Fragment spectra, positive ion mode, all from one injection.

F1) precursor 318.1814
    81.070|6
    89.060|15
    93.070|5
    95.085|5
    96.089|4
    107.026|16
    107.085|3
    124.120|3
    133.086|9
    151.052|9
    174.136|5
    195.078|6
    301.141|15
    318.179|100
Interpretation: Small ions: 133.086 C6H13O3+, 107.085 C8H11+, 95.085 C7H11+, 93.070 C7H9+, 89.060 C4H9O2+, 81.070 C6H9+. Possible markers: 133.086 (polyethylene glycol unit), 89.060 (polyethylene glycol unit). It comes off at 4.5 min.

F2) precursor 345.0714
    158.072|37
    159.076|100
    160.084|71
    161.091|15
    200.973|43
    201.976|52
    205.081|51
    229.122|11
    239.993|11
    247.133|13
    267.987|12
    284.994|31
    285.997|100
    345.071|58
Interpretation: Mass differences fit C3H9N to 285.997. Small ions: 159.076 C6H11N2O3+. It comes off at 4.5 min.

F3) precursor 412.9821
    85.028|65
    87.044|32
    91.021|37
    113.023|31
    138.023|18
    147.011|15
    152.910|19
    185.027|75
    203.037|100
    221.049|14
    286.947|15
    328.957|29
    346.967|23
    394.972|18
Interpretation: Reads as metal adduct ion. It comes off at 4.5 min.

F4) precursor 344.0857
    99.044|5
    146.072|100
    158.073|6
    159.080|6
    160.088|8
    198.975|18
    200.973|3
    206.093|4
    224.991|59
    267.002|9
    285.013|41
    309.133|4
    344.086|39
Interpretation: Tentative composition C15H23BrNO3+. It comes off at 4.6 min.
Fragment ions: m/z 99.044 C5H7O2+; m/z 146.072 C10H10O+•; m/z 159.080 C11H11O+; m/z 198.975 C8H8BrO+; m/z 224.991 C10H10BrO+; m/z 267.002 C12H12BrO2+; m/z 344.086 precursor

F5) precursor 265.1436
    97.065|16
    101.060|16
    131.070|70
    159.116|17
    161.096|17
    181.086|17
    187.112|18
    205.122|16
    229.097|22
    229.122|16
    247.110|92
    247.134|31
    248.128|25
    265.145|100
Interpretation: C15H21O4+; most likely C15H20O4 as [M+H]+. No structure assigned. It comes off at 4.6 min.
Ranked candidates: 0.16 artemisinin, CC1CCC2C(C)C(=O)OC3OC4(C)CCC1C32OO4 as [M+H-H2O]+; 0.04 CC(=O)C(C)=CCC1C(C=C(C)C=O)OC(=O)C1C as [M+H]+; 0.80 something else
Fragment ions: m/z 97.065 C6H9O+; m/z 101.060 C5H9O2+; m/z 131.070 C6H11O3+; m/z 159.116 C12H15+; m/z 161.096 C11H13O+; m/z 181.086 C10H13O3+; m/z 187.112 C13H15O+; m/z 205.122 C13H17O2+; m/z 229.122 C15H17O2+; m/z 265.145 precursor

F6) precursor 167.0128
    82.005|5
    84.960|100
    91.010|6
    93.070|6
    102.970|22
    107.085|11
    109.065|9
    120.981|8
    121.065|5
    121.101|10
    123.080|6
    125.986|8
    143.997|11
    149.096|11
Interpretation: Likely calcium adduct ion: CaC5H7N2O2+. It comes off at 4.7 min.

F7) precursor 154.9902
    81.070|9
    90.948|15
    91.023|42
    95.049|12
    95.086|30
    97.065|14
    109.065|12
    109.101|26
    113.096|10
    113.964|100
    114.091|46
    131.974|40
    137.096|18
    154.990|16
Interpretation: Likely iron adduct ion: FeC4H7N2O+. A better scan would help confirm this. It comes off at 4.7 min.

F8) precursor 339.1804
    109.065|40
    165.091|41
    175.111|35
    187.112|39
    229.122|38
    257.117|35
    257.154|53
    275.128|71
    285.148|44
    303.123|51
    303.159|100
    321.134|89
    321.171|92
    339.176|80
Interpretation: Mass differences fit H2O to 321.171, 2 H2O to 303.159, 3 H2O to 285.148. Small ions: 165.091 C10H13O2+, 109.065 C7H9O+. It comes off at 4.7 min.

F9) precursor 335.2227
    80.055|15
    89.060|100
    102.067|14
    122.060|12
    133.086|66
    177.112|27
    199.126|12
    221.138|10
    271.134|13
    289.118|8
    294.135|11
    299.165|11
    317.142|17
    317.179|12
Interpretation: C20H31O4+; most likely C20H30O4 as [M+H]+. No structure assigned. It comes off at 4.7 min.

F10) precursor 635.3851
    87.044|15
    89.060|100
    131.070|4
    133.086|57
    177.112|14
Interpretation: Likely HO-PEG14-OH, OCCOCCOCCOCCOCCOCCOCCOCCOCCOCCOCCOCCOCCOCCO (C28H58O15, [M+H]+). Class: Organooxygen compounds. It comes off at 4.7 min.
Ranked candidates for C28H58O15 [M+H]+: 0.83 HO-PEG14-OH, OCCOCCOCCOCCOCCOCCOCCOCCOCCOCCOCCOCCOCCOCCO; 0.17 something else
Fragment ions: m/z 87.044 C4H7O2+; m/z 89.060 C4H9O2+ (piece *CCOCCO); m/z 131.070 C6H11O3+; m/z 133.086 C6H13O3+ (piece *CCOCCOCCO); m/z 177.112 C8H17O4+ (piece *CCOCCOCCOCCO)

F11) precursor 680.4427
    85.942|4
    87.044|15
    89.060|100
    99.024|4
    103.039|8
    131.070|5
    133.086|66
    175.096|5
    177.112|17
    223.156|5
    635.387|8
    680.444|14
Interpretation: C30H66NO15+; most likely C30H62O15 as [M+NH4]+. No structure assigned. Class: Organooxygen compounds. It comes off at 4.8 min.
Ranked candidates for C30H62O15 [M+NH4]+: 0.43 CCOCCOCCOCCOCCOCCOCCOCCOCCOCCOCCOCCOCCOCCOCCO; 0.17 OCCOCCOCCOCCOCCOCCOCCCCOCCOCCOCCOCCOCCOCCOCCO; 0.40 something else
Fragment ions: m/z 87.044 C4H7O2+; m/z 89.060 C4H9O2+; m/z 103.039 C4H7O3+; m/z 131.070 C6H11O3+; m/z 133.086 C6H13O3+; m/z 175.096 C8H15O4+; m/z 177.112 C8H17O4+; m/z 680.444 precursor

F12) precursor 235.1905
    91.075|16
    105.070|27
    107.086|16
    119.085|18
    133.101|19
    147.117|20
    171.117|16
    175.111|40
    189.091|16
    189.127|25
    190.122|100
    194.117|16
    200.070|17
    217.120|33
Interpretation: Small ions: 91.075 C4H11O2+. It comes off at 4.8 min.

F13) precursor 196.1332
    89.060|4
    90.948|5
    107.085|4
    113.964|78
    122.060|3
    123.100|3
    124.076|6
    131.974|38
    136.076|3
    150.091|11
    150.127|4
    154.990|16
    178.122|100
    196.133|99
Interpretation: The ion is C11H18NO2+. It comes off at 4.8 min.

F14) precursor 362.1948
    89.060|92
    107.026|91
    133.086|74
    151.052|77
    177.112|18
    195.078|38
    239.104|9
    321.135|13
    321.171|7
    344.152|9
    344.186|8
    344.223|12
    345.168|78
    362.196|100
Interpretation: Tentatively OCCOCCOCCOCCOCCOCCOCCCl (C14H29ClO7, [M+NH4]+). Class: Organooxygen compounds. It comes off at 4.8 min.
Ranked candidates for C14H29ClO7 [M+NH4]+: 0.61 OCCOCCOCCOCCOCCOCCOCCCl; 0.39 something else
Fragment ions: m/z 89.060 C4H9O2+; m/z 107.026 C4H8ClO+; m/z 133.086 C6H13O3+; m/z 151.052 C6H12ClO2+; m/z 177.112 C8H17O4+; m/z 195.078 C8H16ClO3+; m/z 345.168 C14H30ClO7+; m/z 362.196 precursor

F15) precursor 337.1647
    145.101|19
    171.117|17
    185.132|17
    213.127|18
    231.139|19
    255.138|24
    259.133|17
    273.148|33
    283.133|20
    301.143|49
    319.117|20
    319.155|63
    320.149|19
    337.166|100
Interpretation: Mass differences fit H2O to 319.155, 2 H2O to 301.143, 3 H2O to 283.133, CH2O2 + H2O to 273.148. Small ions: 171.117 C13H15+, 145.101 C11H13+. It comes off at 4.8 min.

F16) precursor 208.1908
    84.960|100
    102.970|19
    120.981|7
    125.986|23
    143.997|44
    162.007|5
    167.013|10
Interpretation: Tentative composition C10H26NO3+. The call may need more than this one scan. Much of the strong signal is not assigned to this ion. It comes off at 4.8 min.

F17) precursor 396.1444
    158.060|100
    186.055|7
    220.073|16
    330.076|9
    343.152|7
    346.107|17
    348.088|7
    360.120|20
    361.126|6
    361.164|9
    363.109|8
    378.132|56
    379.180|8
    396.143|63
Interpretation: C22H22NO6+; most likely C22H21NO6 as [M+H]+. No structure assigned. It comes off at 4.9 min.
Fragment ions: m/z 158.060 C10H8NO+; m/z 186.055 C11H8NO2+; m/z 220.073 C12H12O4+•; m/z 330.076 C20H12NO4+; m/z 346.107 C21H16NO4+; m/z 396.143 precursor

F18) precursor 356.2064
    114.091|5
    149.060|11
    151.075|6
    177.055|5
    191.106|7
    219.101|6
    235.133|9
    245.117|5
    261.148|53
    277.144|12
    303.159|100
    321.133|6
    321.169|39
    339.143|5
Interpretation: C18H30NO6+; most likely C18H26O6 as [M+NH4]+. No structure assigned. It comes off at 4.9 min.
Fragment ions: m/z 149.060 C9H9O2+; m/z 151.075 C9H11O2+; m/z 177.055 C10H9O3+; m/z 191.106 C12H15O2+; m/z 235.133 C14H19O3+; m/z 245.117 C15H17O3+; m/z 261.148 C16H21O3+; m/z 277.144 C16H21O4+; m/z 303.159 C18H23O4+; m/z 321.169 C18H25O5+

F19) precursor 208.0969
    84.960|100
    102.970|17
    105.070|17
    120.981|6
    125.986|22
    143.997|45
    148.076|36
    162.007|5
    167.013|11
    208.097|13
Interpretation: C11H14NO3+; most likely C11H13NO3 as [M+H]+. No structure assigned. Much of the strong signal is not assigned to this ion. It comes off at 5.0 min.

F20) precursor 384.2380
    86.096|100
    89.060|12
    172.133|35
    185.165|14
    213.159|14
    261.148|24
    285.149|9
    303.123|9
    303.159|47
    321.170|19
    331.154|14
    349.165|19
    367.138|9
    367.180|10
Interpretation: Tentative composition C20H34NO6+. It comes off at 5.0 min.
Fragment ions: m/z 89.060 C4H9O2+; m/z 172.133 C9H18NO2+; m/z 285.149 C18H21O3+; m/z 303.159 C18H23O4+; m/z 321.170 C18H25O5+

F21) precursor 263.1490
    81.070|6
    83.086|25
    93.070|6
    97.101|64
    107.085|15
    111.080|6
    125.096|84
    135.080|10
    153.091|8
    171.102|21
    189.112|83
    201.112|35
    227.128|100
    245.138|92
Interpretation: Tentatively bis(2-hydroxyethyl) octanedioate, O=C(CCCCCCC(=O)OCCO)OCCO or a related isomer (C12H22O6, [M+H]+). It comes off at 5.0 min.
Ranked candidates for C12H22O6 [M+H]+: 0.27 bis(2-hydroxyethyl) octanedioate, O=C(CCCCCCC(=O)OCCO)OCCO; 0.73 something else
Fragment ions: m/z 81.070 C6H9+; m/z 83.086 C6H11+; m/z 93.070 C7H9+; m/z 97.101 C7H13+; m/z 107.085 C8H11+; m/z 111.080 C7H11O+; m/z 125.096 C8H13O+; m/z 135.080 C9H11O+; m/z 153.091 C9H13O2+; m/z 171.102 C9H15O3+; m/z 189.112 C9H17O4+; m/z 201.112 C10H17O4+; m/z 227.128 C12H19O4+; m/z 245.138 C12H21O5+

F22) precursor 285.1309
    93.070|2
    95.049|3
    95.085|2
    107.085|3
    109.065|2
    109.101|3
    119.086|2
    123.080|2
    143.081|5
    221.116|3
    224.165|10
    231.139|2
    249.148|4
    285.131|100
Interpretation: The ion is C12H22NaO6+. Another ion of the same compound would help confirm this. It comes off at 5.0 min.
Fragment ions: m/z 93.070 C7H9+; m/z 95.049 C6H7O+; m/z 95.085 C7H11+; m/z 107.085 C8H11+; m/z 109.065 C7H9O+; m/z 109.101 C8H13+; m/z 119.086 C9H11+; m/z 123.080 C8H11O+; m/z 285.131 precursor

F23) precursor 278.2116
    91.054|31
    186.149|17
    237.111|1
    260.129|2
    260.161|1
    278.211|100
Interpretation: C17H28NO2+; most likely C17H28NO2 as [M]+. No structure assigned. It comes off at 5.0 min.
Ranked candidates: 0.18 C[N+](C)(CCCCCCCC(=O)O)Cc1ccccc1 as [M]+ (in silico); 0.04 10-(benzylamino)decanoic acid, O=C(O)CCCCCCCCCNCc1ccccc1 as [M+H]+; 0.78 something else
Fragment ions: m/z 91.054 C7H7+; m/z 186.149 C10H20NO2+; m/z 278.211 precursor

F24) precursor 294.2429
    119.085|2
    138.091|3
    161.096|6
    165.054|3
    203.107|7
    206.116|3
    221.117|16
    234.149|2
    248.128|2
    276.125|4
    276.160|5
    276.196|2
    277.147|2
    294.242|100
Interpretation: Tentative composition C18H32NO2+. Another ion of the same compound would help confirm this. It comes off at 5.2 min.

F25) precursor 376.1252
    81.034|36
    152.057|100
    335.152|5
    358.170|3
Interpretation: Small ions: 81.034 C5H5O+. It comes off at 5.2 min.

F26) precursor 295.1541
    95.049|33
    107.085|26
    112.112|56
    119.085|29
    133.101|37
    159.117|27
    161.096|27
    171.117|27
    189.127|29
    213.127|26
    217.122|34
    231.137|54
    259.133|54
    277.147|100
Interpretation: Mass differences fit 2 H2O to 259.133, CH2O2 + H2O to 231.137, C6H10O5 to 133.101. Small ions: 171.117 C13H15+, 159.117 C12H15+, 133.101 C10H13+, 119.085 C9H11+, 112.112 C7H14N+, 107.085 C8H11+, 95.049 C6H7O+. It comes off at 5.2 min.

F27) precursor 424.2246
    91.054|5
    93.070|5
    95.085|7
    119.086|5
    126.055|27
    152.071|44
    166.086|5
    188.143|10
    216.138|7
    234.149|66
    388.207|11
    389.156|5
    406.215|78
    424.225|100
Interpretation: C23H35ClNO4+; most likely C23H34ClNO4 as [M+H]+. No structure assigned. It comes off at 5.2 min.
Fragment ions: m/z 91.054 C7H7+; m/z 93.070 C7H9+; m/z 95.085 C7H11+; m/z 119.086 C9H11+; m/z 126.055 C6H8NO2+; m/z 152.071 C8H10NO2+; m/z 166.086 C9H12NO2+; m/z 188.143 C13H18N+; m/z 216.138 C14H18NO+; m/z 234.149 C14H20NO2+; m/z 406.215 C23H33ClNO3+; m/z 424.225 precursor

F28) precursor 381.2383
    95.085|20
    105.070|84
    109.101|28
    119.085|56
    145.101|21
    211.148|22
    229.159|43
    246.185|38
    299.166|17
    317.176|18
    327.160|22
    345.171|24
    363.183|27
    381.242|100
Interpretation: Small ions: 145.101 C11H13+, 119.085 C9H11+, 109.101 C8H13+, 105.070 C8H9+, 95.085 C7H11+. Candidate ion formulas, none certain: C20H33N2O5+ (score 0.23, explains 64%). It comes off at 5.2 min.

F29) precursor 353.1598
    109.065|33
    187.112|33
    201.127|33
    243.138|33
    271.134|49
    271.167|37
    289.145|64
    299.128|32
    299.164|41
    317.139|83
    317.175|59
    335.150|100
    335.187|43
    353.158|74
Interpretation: The ion is C18H25O7+. It comes off at 5.3 min.
Fragment ions: m/z 109.065 C7H9O+; m/z 187.112 C13H15O+; m/z 201.127 C14H17O+; m/z 243.138 C16H19O2+; m/z 299.128 C18H19O4+; m/z 353.158 precursor

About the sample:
Source given for the study: environmental samples
MS platform: Q Exactive
Study design: Ocean dissolved organic matter (DOM) from a coastal pier was extracted on PPL sorbent at different sample pH values to optimize extraction. Duplicate extractions at pH 3 to 6 are compared, with blanks included.
Preparation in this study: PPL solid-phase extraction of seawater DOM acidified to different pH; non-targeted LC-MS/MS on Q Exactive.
Treatment: sample pH 4 before extraction
Extract: PPL solid-phase extraction at pH 4
Setting: coastal pier, seawater
Material: seawater dissolved organic matter
Project: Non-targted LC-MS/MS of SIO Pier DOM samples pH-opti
Keywords: DOM, non-targted metabolomics, San Diego, Ocean
Accession: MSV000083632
